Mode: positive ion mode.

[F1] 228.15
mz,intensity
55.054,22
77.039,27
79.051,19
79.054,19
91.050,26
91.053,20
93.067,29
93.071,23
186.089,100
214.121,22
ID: Low-mass fragments fit 77.039 C6H5+. Formula: undetermined. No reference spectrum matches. Retention 5.4 min.

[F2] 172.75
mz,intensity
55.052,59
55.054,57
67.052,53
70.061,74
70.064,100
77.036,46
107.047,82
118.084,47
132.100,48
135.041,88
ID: Formula: undetermined. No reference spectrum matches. Retention 5.4 min.

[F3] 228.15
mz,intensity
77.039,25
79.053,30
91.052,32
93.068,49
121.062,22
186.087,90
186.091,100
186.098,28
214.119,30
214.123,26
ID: Low-mass fragments fit 77.039 C6H5+. Formula: undetermined. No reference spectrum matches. Retention 5.4 min.

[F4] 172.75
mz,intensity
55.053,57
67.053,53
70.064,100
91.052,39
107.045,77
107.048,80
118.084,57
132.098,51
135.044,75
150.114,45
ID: Formula: undetermined. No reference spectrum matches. Retention 5.4 min.

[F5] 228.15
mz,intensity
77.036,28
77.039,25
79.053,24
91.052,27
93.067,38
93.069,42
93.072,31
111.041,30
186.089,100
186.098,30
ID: Low-mass fragments fit 77.039 C6H5+. Formula: undetermined. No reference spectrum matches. Retention 5.4 min.

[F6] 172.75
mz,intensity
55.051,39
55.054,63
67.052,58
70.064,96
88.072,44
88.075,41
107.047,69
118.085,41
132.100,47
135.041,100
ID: Formula: undetermined. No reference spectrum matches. Retention 5.4 min.

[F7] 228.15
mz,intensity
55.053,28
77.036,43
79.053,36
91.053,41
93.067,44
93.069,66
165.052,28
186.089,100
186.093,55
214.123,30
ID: Formula: undetermined. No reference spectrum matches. Retention 5.4 min.

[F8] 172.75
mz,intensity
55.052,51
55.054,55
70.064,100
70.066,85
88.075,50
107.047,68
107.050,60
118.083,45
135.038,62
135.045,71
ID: Formula: undetermined. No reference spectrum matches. Retention 5.4 min.

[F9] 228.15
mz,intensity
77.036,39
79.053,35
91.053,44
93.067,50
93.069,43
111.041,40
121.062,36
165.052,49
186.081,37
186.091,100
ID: Formula: undetermined. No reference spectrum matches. Retention 5.4 min.

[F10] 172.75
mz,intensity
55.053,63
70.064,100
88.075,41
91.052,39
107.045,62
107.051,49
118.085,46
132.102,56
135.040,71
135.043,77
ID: Formula: undetermined. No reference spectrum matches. Retention 5.4 min.

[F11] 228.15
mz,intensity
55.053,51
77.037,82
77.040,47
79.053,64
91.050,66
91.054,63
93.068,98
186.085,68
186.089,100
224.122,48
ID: Low-mass fragments fit 91.054 C7H7+. Often a marker: 91.054 (benzyl or tropylium); isomers are possible. Formula: undetermined. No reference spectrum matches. Retention 5.4 min.

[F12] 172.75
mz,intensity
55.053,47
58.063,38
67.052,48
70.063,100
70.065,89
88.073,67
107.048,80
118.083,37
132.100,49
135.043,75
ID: Formula: undetermined. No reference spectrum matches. Retention 5.4 min.

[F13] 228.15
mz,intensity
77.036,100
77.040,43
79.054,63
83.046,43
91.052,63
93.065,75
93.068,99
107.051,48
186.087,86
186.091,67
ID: Low-mass fragments fit 79.054 C6H7+. Formula: undetermined. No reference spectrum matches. Retention 5.4 min.

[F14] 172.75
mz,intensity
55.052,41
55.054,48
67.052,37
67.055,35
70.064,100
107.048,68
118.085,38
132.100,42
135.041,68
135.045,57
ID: Formula: undetermined. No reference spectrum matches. Retention 5.4 min.

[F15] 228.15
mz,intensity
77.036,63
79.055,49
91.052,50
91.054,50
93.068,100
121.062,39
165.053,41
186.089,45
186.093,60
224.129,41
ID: Low-mass fragments fit 91.054 C7H7+. Often a marker: 91.054 (benzyl or tropylium); isomers are possible. Formula: undetermined. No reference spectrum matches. Retention 5.4 min.

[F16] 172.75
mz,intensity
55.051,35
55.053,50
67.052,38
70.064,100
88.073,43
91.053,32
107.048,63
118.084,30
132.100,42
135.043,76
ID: Formula: undetermined. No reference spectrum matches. Retention 5.5 min.

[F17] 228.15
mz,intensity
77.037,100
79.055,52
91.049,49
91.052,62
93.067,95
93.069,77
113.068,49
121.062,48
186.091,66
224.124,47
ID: Formula: undetermined. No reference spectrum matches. Retention 5.5 min.

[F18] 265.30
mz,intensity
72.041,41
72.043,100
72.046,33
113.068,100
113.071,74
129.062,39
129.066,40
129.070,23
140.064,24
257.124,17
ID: Formula: undetermined. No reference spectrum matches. Retention 5.5 min.

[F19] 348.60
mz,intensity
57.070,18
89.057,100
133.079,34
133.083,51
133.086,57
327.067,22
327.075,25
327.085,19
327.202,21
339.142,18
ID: Low-mass fragments fit 133.086 C6H13O3+, 57.070 C4H9+. Often a marker: 133.086 (polyethylene glycol unit); isomers are possible. Formula: undetermined. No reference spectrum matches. Retention 5.5 min.

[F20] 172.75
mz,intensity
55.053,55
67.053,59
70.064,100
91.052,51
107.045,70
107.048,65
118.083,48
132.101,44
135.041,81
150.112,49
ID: Formula: undetermined. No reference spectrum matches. Retention 5.5 min.

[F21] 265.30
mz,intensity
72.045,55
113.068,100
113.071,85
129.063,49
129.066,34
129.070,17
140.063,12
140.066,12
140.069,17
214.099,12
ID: Formula: undetermined. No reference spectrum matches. Retention 5.5 min.

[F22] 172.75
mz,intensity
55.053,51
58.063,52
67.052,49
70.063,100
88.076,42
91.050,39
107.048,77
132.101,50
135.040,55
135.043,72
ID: Formula: undetermined. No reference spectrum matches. Retention 5.5 min.

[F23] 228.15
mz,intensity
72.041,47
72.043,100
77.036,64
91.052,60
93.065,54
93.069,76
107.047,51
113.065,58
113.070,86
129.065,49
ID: Formula: undetermined. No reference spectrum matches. Retention 5.5 min.

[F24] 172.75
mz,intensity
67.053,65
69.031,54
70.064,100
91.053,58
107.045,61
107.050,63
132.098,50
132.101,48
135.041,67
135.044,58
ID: Formula: undetermined. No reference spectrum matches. Retention 5.5 min.

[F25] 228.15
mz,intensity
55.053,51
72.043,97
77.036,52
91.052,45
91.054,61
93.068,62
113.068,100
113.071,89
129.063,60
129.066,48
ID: Low-mass fragments fit 91.054 C7H7+. Often a marker: 91.054 (benzyl or tropylium); isomers are possible. Formula: undetermined. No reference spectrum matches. Retention 5.5 min.

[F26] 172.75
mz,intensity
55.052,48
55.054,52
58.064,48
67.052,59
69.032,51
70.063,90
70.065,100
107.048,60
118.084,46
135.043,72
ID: Formula: undetermined. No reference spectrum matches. Retention 5.5 min.

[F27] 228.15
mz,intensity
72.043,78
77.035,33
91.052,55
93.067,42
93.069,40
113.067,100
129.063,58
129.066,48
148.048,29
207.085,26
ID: Formula: undetermined. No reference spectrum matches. Retention 5.5 min.

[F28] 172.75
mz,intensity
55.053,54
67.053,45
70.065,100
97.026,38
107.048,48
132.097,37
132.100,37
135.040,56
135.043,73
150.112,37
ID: Formula: undetermined. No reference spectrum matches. Retention 5.5 min.

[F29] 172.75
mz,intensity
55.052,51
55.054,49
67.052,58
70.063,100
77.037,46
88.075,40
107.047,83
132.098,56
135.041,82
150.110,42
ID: Formula: undetermined. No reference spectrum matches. Retention 5.5 min.

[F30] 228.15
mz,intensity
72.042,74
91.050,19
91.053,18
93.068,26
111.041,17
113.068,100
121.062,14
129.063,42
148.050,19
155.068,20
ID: Formula: undetermined. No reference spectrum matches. Retention 5.5 min.

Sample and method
Species named by the depositors: Water
Preparation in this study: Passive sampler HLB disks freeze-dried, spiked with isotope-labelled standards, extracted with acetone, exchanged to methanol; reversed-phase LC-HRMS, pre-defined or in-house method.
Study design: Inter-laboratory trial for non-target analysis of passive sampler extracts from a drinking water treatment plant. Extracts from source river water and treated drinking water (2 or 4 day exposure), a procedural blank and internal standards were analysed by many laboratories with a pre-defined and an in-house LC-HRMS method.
Sample metadata: material: river water passive sampler extract; method: pre-defined method, reversed-phase LC-HRMS
